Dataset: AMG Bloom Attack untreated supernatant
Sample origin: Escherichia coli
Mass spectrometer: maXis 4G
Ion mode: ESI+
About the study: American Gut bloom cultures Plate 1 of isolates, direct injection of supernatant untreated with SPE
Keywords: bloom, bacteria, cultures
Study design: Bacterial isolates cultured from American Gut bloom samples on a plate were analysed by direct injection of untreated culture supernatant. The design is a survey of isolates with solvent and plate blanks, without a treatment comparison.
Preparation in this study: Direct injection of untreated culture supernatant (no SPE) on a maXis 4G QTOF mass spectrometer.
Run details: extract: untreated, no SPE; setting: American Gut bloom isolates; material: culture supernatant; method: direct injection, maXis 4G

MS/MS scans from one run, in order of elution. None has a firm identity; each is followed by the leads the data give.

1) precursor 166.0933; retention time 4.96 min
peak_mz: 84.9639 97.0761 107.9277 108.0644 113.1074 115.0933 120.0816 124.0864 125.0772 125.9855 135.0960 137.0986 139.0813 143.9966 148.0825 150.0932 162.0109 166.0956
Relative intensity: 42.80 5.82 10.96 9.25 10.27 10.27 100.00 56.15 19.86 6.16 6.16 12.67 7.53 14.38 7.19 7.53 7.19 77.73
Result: Small ions: 113.1074 C6H13N2+, 97.0761 C5H9N2+. Formula: undetermined. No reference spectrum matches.

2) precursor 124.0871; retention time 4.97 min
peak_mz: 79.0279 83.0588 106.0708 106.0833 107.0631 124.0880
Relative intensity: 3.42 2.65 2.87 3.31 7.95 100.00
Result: Ion formula C6H10N3+; adduct and structure open. A better scan would help confirm this.

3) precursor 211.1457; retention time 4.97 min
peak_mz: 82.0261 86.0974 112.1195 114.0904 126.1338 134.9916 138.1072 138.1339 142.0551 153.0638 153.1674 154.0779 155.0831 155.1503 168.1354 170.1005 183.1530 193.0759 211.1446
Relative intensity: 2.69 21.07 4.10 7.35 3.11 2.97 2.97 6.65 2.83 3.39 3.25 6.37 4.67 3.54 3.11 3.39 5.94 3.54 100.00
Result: Ion formula C11H19N2O2+; adduct and structure open. A better scan would help confirm this.

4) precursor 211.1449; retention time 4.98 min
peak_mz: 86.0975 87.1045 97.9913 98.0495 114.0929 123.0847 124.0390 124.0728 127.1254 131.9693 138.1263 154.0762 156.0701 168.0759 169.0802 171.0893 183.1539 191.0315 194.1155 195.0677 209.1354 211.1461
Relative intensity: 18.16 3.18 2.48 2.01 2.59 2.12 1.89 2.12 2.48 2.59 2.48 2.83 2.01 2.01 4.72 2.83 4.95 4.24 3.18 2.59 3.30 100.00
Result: Small ions: 86.0975 C5H12N+. Commonly read as 86.0975 (leucine or isoleucine immonium), though other structures fit. Tentative formulas, best first: C11H19N2O2+ (17% of fragment height). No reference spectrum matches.

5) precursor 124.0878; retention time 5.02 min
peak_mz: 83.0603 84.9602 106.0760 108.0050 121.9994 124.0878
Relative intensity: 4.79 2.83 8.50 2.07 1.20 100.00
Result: Ion formula C6H10N3+; adduct and structure open. A better scan would help confirm this.

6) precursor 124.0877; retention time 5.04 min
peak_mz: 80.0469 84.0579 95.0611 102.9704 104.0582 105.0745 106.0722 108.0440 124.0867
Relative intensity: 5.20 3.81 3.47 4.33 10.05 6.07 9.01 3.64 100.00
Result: Ion formula probably C6H10N3+. A better scan would help confirm this.

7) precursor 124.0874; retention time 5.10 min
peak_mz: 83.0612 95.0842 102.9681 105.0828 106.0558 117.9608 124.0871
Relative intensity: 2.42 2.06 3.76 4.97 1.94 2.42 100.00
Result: Ion formula probably C6H10N3+. A better scan would help confirm this.

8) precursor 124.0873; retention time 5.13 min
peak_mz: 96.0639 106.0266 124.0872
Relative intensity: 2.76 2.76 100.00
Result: Ion formula C6H10N3+; adduct and structure open. A better scan would help confirm this.

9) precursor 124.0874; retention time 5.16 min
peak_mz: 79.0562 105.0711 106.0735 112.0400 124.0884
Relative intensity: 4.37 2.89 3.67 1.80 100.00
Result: Ion formula probably C6H10N3+.

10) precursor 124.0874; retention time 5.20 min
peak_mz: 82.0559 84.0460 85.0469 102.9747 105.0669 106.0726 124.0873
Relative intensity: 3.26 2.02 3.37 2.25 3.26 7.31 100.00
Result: Ion C6H10N3+, likely [M+H]+ of C6H9N3; structure open.

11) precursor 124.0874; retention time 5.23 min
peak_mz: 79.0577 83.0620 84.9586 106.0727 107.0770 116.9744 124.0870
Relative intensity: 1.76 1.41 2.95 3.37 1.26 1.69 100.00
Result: Ion formula C6H10N3+; adduct and structure open. A better scan would help confirm this.

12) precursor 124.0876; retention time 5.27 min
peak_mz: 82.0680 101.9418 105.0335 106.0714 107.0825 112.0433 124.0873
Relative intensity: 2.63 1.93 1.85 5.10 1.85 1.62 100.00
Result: Ion formula probably C6H10N3+.

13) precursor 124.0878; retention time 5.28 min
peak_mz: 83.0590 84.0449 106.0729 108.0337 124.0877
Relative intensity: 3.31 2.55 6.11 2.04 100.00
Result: Ion formula probably C6H10N3+. A better scan would help confirm this.

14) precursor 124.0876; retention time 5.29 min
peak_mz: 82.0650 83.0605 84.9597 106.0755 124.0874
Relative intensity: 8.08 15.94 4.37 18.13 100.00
assignment: [C5H8N+ (loss of CH2N2)] [C4H7N2+ (loss of C2H3N)] - - [precursor]
Result: Ion formula C6H10N3+; adduct and structure open. (p = 0.92)

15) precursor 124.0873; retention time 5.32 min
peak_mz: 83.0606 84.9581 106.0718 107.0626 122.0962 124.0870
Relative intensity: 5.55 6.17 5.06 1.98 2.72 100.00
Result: Ion formula C6H10N3+; adduct and structure open.

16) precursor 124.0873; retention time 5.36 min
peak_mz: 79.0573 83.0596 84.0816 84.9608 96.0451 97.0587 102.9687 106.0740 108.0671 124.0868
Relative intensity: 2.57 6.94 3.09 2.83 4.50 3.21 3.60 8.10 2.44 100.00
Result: Ion formula probably C6H10N3+.

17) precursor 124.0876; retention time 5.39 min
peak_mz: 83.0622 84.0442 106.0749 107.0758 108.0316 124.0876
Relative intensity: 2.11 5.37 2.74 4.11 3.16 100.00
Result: Ion formula C6H10N3+; adduct and structure open. A better scan would help confirm this.

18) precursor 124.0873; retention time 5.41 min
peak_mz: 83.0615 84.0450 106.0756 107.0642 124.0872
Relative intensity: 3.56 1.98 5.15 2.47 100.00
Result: Ion formula probably C6H10N3+. A better scan would help confirm this.

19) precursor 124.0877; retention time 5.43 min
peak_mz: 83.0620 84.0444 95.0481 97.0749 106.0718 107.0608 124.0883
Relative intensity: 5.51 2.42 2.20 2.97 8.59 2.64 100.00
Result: Ion formula C6H10N3+; adduct and structure open. A better scan would help confirm this.
